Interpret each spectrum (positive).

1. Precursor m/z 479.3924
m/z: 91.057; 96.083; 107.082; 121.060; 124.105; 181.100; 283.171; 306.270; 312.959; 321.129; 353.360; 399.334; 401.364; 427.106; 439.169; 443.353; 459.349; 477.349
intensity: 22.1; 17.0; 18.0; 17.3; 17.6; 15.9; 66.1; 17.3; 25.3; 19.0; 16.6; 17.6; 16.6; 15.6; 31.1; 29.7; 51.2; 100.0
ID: Best ion formula, uncertain: C26H55O7+. Another ion of the same compound would help confirm this. Much of the strong signal is not assigned to this ion. Retention time: 30.5 min.

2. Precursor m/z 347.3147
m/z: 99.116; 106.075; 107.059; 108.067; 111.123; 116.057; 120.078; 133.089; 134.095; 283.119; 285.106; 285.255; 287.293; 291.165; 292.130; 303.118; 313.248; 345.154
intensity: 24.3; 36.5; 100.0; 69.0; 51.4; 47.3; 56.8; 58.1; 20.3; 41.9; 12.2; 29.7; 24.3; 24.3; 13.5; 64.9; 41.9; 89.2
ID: Composition C20H43O4+; not identified further. Another ion of the same compound would help confirm this. Retention time: 30.7 min.

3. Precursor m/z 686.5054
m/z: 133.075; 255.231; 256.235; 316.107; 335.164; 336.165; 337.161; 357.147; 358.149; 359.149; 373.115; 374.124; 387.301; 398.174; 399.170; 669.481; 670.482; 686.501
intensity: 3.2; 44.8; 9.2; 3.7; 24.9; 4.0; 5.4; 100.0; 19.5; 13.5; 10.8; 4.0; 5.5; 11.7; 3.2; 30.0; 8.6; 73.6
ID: Precursor loses NH3 to 669.481. Candidate ion formulas, none certain: C40H68N3O6+ (score 0.11, explains 92%). Retention time: 28.2 min.

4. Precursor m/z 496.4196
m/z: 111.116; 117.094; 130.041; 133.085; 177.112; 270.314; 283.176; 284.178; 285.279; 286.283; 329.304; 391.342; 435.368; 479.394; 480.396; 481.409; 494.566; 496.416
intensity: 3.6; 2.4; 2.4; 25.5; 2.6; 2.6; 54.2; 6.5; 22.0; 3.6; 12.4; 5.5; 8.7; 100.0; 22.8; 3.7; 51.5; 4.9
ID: Ion C26H58NO7+, likely [M+NH4]+ of C26H54O7; structure open. Likely class: Organooxygen compounds. (p = 0.75). Retention time: 30.6 min.
Assigned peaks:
  283.176 C12H27O7+
  391.342 C22H47O5+ loss of C4H11NO2
  435.368 C24H51O6+ loss of C2H7NO
  479.394 C26H55O7+ loss of NH3
  496.416 C26H58NO7+ (precursor)
Chance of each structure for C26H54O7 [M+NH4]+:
  3,6,9,12,15,18-Hexaoxadotriacontan-1-ol, CCCCCCCCCCCCCCOCCOCCOCCOCCOCCOCCO: 0.48
  something else: 0.52

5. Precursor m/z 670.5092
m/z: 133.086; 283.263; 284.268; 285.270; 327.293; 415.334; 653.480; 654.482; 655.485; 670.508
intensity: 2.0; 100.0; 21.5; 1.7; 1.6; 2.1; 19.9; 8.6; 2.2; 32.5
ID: [M+NH4]+ of C34H68O11; a weak lead is CCCCCCCCCCCCCCCC(=O)OCCOCCOCCOCCOCCOCCOCCOCCOCCO or something close to it. Likely class: Fatty Acyls. (p = 0.70). Retention time: 31.1 min.
Assigned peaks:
  283.263 C18H35O2+
  653.480 C34H69O11+ loss of NH3
  670.508 C34H72NO11+ (precursor)
Chance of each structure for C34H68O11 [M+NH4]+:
  CCCCCCCCCCCCCCCC(=O)OCCOCCOCCOCCOCCOCCOCCOCCOCCO: 0.70
  something else: 0.30

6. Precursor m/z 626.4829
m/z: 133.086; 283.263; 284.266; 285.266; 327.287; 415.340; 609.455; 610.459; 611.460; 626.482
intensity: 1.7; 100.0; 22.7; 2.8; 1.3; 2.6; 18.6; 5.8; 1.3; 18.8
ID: Likely CCCCCCCCCCCCCCCC(=O)OCCOCCOCCOCCOCCOCCOCCOCCO or a close isomer (C32H64O10, [M+NH4]+). (p = 0.73). Retention time: 31.2 min.
Assigned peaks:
  283.263 C18H35O2+
  609.455 C32H65O10+ loss of NH3
  626.482 C32H68NO10+ (precursor)
Chance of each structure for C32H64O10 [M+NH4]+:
  CCCCCCCCCCCCCCCC(=O)OCCOCCOCCOCCOCCOCCOCCOCCO: 0.73
  something else: 0.27

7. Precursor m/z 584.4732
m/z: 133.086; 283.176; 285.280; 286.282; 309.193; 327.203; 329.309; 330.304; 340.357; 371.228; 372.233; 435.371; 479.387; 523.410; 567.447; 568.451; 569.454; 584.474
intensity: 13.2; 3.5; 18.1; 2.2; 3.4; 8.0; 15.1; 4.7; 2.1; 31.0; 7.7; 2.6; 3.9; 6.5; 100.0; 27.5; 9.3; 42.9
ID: [M+NH4]+ of C30H62O9; a weak lead is CCCCCCCCCCCCCCOCCOCCOCCOCCOCCOCCOCCOCCO or something close to it. Likely class: Organooxygen compounds. (p = 0.56). Retention time: 30.3 min.
Assigned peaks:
  133.086 C6H13O3+
  285.280 C18H37O2+
  327.203 C14H31O8+
  371.228 C16H35O9+
  567.447 C30H63O9+ loss of NH3
  584.474 C30H66NO9+ (precursor)
Chance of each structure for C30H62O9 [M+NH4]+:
  CCCCCCCCCCCCCCOCCOCCOCCOCCOCCOCCOCCOCCO: 0.56
  something else: 0.44

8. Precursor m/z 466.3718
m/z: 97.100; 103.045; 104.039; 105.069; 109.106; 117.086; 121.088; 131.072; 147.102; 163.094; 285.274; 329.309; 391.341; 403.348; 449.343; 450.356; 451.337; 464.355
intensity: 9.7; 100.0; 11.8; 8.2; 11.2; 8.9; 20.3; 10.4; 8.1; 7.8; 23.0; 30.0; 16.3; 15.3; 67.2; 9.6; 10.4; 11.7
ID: Precursor loses NH3 to 449.343, C2H5NO2 to 391.341. Small ions: 97.100 C7H13+. Retention time: 30.0 min.

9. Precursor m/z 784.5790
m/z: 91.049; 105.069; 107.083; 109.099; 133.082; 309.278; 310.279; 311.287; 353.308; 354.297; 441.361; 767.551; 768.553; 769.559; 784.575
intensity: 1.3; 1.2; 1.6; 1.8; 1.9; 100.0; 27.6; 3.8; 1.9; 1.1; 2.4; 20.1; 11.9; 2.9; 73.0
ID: Ion C40H82NO13+, likely [M+NH4]+ of C40H78O13; structure open. (p = 0.81). Retention time: 31.3 min.
Assigned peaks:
  309.278 C20H37O2+
  767.551 C40H79O13+ loss of NH3
  784.575 C40H82NO13+ (precursor)
Chance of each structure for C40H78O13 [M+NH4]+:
  CCCCCCCCC=CCCCCCCCC(=O)OCCOCCOCCOCCOCCOCCOCCOCCOCCOCCOCCO (in silico): 0.20
  something else: 0.80

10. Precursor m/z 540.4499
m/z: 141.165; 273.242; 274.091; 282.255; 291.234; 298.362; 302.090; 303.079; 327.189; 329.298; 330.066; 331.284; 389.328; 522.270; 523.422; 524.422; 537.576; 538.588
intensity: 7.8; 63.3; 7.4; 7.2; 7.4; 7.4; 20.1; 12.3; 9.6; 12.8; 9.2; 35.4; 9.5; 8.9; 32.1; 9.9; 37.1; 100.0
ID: Precursor loses NH3 to 523.422. Small ions: 141.165 C10H21+. Retention time: 29.1 min.

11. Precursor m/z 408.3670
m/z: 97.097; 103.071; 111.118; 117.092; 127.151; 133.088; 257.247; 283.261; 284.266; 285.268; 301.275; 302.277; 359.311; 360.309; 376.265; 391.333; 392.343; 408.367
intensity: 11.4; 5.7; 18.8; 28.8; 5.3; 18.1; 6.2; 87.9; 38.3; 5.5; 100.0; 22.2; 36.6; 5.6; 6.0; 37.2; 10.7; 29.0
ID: Ion C22H50NO5+, likely [M+NH4]+ of C22H46O5; structure open. Much of the strong signal is not assigned to this ion. Retention time: 31.4 min.

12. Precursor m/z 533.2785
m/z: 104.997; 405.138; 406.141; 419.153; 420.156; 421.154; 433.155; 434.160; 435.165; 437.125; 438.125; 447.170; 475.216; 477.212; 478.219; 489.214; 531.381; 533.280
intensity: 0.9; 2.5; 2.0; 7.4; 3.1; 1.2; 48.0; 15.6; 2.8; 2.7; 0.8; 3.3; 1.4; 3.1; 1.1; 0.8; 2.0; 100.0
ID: Ion C35H37N2O3+, likely [M+H]+ of C35H36N2O3; structure open. Likely class: Benzopyrans. (p = 0.90). Retention time: 28.4 min.
Assigned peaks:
  406.141 C27H20NO3+ loss of C8H17N
  433.155 C28H21N2O3+ loss of C7H16
  447.170 C29H23N2O3+ loss of C6H14
  477.212 C31H29N2O3+ loss of C4H8
  533.280 C35H37N2O3+ (precursor)
Chance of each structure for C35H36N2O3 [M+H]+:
  2-Anilino-3-methyl-6-(dibutylamino)fluoran, CCCCN(CCCC)c1ccc2c(c1)Oc1cc(C)c(Nc3ccccc3)cc1C21OC(=O)c2ccccc21: 0.30
  CCCCN(CCCC)c1ccc2c(c1)Oc1cc(Nc3ccccc3)c(C)cc1C21OC(=O)c2ccccc21: 0.05
  CCCCN(CCCC)c1ccc2c(c1)C1(OC(=O)c3ccccc31)c1cc(Nc3ccccc3)c(C)cc1O2: 0.03
  something else: 0.62

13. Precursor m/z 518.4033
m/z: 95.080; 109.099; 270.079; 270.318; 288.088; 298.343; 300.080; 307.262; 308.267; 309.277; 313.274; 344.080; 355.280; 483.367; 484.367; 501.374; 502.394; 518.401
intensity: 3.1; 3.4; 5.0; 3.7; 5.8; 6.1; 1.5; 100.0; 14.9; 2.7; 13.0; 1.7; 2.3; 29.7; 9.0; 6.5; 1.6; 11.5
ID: Ion C28H56NO7+, likely [M+NH4]+ of C28H52O7; structure open. Much of the strong signal is not assigned to this ion. Retention time: 31.3 min.

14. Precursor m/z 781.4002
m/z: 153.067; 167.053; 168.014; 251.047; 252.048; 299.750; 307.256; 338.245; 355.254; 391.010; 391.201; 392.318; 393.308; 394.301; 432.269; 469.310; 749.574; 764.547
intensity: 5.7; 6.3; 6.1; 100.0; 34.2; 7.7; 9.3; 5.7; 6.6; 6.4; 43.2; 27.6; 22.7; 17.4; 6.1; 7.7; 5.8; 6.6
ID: Ion C44H63O8P2+, likely [2M+H]+ of C22H31O4P; structure open. Another ion of the same compound would help confirm this. (p = 0.74). Retention time: 29.6 min.
Assigned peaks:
  153.067 C5H14O3P+
  393.308 C21H46O4P+

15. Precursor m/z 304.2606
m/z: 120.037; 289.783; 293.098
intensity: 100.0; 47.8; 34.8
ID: Best ion formula, uncertain: C18H35NNaO+. Another ion of the same compound would help confirm this. Retention time: 29.4 min.

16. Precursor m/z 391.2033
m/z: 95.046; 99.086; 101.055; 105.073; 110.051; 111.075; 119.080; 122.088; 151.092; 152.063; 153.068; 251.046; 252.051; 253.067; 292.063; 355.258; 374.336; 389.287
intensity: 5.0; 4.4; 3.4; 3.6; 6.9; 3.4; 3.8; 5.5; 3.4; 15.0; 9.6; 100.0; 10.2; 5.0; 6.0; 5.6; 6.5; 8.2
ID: Likely Isodecyl diphenyl phosphate, CC(C)CCCCCCCOP(=O)(Oc1ccccc1)Oc1ccccc1 or a close isomer (C22H31O4P, [M+H]+). Likely class: Organic phosphoric acids and derivatives. (p = 0.75). Retention time: 29.5 min.
Assigned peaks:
  251.046 C12H12O4P+ loss of C10H20
Chance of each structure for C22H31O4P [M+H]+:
  Isodecyl diphenyl phosphate, CC(C)CCCCCCCOP(=O)(Oc1ccccc1)Oc1ccccc1: 0.43
  decyl diphenyl phosphate, CCCCCCCCCCOP(=O)(Oc1ccccc1)Oc1ccccc1: 0.06
  3,7-dimethyloctyl diphenyl phosphate, CC(C)CCCC(C)CCOP(=O)(Oc1ccccc1)Oc1ccccc1: 0.05
  something else: 0.46

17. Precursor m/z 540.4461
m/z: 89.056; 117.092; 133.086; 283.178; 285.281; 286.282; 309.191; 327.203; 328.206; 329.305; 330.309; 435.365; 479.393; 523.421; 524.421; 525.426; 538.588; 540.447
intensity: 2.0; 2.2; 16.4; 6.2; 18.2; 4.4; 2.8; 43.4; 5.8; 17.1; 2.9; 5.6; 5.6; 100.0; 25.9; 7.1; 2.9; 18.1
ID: [M+NH4]+ of C28H58O8; a weak lead is CCCCCCCCCCCCCCOCCOCCOCCOCCOCCOCCOCCO or something close to it. Likely class: Organooxygen compounds. (p = 0.66). Retention time: 30.5 min.
Assigned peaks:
  285.281 C18H37O2+
  327.203 C14H31O8+
  435.365 C24H51O6+ loss of C4H11NO2
  479.393 C26H55O7+ loss of C2H7NO
  523.421 C28H59O8+ loss of NH3
  540.447 C28H62NO8+ (precursor)
Chance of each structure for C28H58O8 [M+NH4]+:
  CCCCCCCCCCCCCCOCCOCCOCCOCCOCCOCCOCCO: 0.66
  something else: 0.34

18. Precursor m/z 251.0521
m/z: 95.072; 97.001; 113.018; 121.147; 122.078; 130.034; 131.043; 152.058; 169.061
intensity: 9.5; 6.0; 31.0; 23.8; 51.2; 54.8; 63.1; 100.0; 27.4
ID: Best ion formula, uncertain: C19H7O+. Possibly formed in the source. Much of the strong signal is not assigned to this ion. Retention time: 29.4 min.

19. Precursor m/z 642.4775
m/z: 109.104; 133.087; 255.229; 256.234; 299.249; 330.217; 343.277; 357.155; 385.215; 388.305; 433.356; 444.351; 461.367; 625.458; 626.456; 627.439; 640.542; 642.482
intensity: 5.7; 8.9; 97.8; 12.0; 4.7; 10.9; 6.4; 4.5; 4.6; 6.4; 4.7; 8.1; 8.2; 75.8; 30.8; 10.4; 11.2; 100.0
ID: [M+NH4]+ of C32H64O11; a weak lead is CCCCCCCCCCCCCC(=O)OCCOCCOCCOCCOCCOCCOCCOCCOCCO or something close to it. A better scan would help confirm this. (p = 0.58). Retention time: 28.3 min.
Assigned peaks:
  133.087 C6H13O3+
  255.229 C16H31O2+
  642.482 C32H68NO11+ (precursor)
Chance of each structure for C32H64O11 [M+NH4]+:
  CCCCCCCCCCCCCC(=O)OCCOCCOCCOCCOCCOCCOCCOCCOCCO: 0.58
  something else: 0.42

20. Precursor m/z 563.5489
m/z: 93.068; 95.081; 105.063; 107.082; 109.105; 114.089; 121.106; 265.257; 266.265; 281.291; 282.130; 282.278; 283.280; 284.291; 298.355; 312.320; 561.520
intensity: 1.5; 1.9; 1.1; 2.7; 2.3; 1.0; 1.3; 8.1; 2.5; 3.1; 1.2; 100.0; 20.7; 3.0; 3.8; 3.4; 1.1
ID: Composition C36H71N2O2+; not identified further. A better scan would help confirm this. (p = 0.96). Retention time: 29.3 min.
Assigned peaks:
  282.278 C18H36NO+

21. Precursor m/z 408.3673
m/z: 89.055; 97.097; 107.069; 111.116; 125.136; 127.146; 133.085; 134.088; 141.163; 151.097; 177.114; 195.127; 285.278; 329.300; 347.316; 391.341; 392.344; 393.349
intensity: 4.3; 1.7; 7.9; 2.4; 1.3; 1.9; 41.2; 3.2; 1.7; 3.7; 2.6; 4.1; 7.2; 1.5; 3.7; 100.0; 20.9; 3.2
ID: [M+NH4]+ of C22H46O5; a weak lead is 2-[2-[2-(2-tetradecoxyethoxy)ethoxy]ethoxy]ethanol, CCCCCCCCCCCCCCOCCOCCOCCOCCO or something close to it. Likely class: Organooxygen compounds. (p = 0.61). Retention time: 30.7 min.
Assigned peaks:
  107.069 C4H11O3+
  391.341 C22H47O5+ loss of NH3
Chance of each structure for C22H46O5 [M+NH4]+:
  2-[2-[2-(2-tetradecoxyethoxy)ethoxy]ethoxy]ethanol, CCCCCCCCCCCCCCOCCOCCOCCOCCO: 0.61
  something else: 0.39

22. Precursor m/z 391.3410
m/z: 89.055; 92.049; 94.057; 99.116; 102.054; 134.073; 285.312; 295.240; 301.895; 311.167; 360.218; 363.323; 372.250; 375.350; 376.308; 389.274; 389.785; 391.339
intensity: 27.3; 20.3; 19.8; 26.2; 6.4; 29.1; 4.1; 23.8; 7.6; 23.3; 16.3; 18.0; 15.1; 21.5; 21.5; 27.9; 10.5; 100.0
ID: Composition C22H47O5+; not identified further. Another ion of the same compound would help confirm this. Retention time: 30.7 min.

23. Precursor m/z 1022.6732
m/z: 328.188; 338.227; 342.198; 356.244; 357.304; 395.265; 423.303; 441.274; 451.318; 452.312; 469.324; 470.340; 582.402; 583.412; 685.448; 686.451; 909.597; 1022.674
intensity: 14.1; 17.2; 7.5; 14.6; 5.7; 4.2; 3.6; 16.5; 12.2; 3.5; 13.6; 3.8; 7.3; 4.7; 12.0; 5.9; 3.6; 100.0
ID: Likely Surfactin B, CC(C)CCCCCCCCC1CC(=O)NC(CCC(=O)O)C(=O)NC(CC(C)C)C(=O)NC(CC(C)C)C(=O)NC(C(C)C)C(=O)NC(CC(=O)O)C(=O)NC(CC(C)C)C(=O)NC(CC(C)C)C(=O)O1 or a close isomer (C52H91N7O13, [M+H]+). Likely class: Peptidomimetics. (p = 0.87). Retention time: 30.3 min.
Assigned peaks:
  357.304 C22H37N4+
  1022.674 C52H92N7O13+ (precursor)
Chance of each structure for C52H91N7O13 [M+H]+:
  CCC(C)C1NC(=O)C(CC(C)C)NC(=O)C(CC(=O)O)NC(=O)C(C(C)C)NC(=O)C(CC(C)C)NC(=O)C(CC(C)C)NC(=O)C(CCC(=O)O)NC(=O)CC(CCCCCCCCC(C)C)OC1=O: 0.09
  Surfactin B, CC(C)CCCCCCCCC1CC(=O)NC(CCC(=O)O)C(=O)NC(CC(C)C)C(=O)NC(CC(C)C)C(=O)NC(C(C)C)C(=O)NC(CC(=O)O)C(=O)NC(CC(C)C)C(=O)NC(CC(C)C)C(=O)O1: 0.07
  Surfactin, CCCCCCCCCCCC1CC(=O)NC(CCC(=O)O)C(=O)NC(CC(C)C)C(=O)NC(CC(C)C)C(=O)NC(C(C)C)C(=O)NC(CC(=O)O)C(=O)NC(CC(C)C)C(=O)NC(CC(C)C)C(=O)O1: 0.03
  something else: 0.81

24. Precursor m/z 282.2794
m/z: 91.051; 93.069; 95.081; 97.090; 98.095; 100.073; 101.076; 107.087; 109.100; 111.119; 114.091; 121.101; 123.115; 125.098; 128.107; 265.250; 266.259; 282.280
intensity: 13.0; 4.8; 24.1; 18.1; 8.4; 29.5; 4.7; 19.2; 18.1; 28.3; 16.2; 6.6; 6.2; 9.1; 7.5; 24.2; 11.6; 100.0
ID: Best ion formula, uncertain: C18H36NO+. Possibly formed in the source. (p = 0.79). Retention time: 29.3 min.
Assigned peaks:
  93.069 C7H9+ loss of C11H27NO
  107.087 C8H11+ loss of C10H25NO
  109.100 C8H13+ loss of C10H23NO
  114.091 C6H12NO+ loss of C12H24
  121.101 C9H13+ loss of C9H23NO
  123.115 C9H15+ loss of C9H21NO
  128.107 C7H14NO+ loss of C11H22
  265.250 C18H33O+ loss of NH3
  282.280 C18H36NO+ (precursor)

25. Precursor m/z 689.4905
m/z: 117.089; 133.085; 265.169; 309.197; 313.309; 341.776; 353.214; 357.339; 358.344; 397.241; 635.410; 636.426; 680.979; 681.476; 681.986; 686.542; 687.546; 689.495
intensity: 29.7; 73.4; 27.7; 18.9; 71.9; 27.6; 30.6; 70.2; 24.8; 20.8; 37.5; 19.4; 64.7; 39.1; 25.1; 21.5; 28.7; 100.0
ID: Best ion formula, uncertain: C36H74KO9+. Retention time: 31.6 min.

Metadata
Source: Bacteria (unidentified marine isolate)
Mass spectrometer: micrOTOF-Q II
Preparation in this study: Cultures in A1 liquid medium extracted with ethyl acetate; reverse phase C18 LC-MS on micrOTOF-Q II, electrospray positive mode.
Method: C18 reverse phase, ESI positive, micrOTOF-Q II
Insecticidal activity class: C
Extract: ethyl acetate
Material: bacterial culture extract
Medium: A1 liquid medium
Title: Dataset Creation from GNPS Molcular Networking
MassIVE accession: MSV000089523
